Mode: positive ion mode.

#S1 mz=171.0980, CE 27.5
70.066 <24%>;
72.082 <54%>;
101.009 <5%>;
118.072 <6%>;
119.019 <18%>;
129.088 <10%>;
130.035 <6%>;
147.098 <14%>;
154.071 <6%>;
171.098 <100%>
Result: Losses from the precursor: NH3 to 154.071, C2H2O to 129.088.

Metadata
Species named by the depositors: Pterocarpus macrocarpus
Mass spectrometer: Q Exactive
Study: Reference metabolome of Pterocarpus macrocarpus, several tissues, redundant spectra removed
